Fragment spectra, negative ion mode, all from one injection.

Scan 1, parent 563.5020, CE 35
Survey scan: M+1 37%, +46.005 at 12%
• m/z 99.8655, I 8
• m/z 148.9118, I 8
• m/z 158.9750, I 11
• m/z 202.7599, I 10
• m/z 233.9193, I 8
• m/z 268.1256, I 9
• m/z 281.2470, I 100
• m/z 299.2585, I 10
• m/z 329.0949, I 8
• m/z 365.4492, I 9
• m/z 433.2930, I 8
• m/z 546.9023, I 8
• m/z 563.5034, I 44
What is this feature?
The ion is C36H67O4-. Class: Fatty Acyls. This scan alone may not settle the call. Observed at 8.0 min.
Annotated peaks: 563.5034 C36H67O4- (precursor); 299.2585 C18H35O3-; 281.2470 C18H33O2-

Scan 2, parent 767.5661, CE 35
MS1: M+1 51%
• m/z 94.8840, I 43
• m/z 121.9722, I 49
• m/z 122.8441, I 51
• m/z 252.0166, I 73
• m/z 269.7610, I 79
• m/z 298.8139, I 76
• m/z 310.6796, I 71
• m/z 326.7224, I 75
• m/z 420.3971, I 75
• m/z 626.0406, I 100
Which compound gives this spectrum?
Ion formula probably C44H79O10-. Another ion of the same compound would help confirm this. Much of the strong signal is not assigned to this ion. Observed at 8.0 min.

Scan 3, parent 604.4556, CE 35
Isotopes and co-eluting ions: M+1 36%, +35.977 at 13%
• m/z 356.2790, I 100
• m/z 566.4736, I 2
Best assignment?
Formula candidates: C36H62NO6- (82% of fragment height). The first would be C36H63NO6 as [M-H]-. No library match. Observed at 8.0 min.

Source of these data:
Source: Homo sapiens
Instrument: Obitrap ID-X Tribrid
Sample metadata: time: 834 days post-mortem; clinical group: deceased body donor; decomposition stage: Skeletonised; material: tibial bone; method: HILIC, negative ESI, metabolomics
Project: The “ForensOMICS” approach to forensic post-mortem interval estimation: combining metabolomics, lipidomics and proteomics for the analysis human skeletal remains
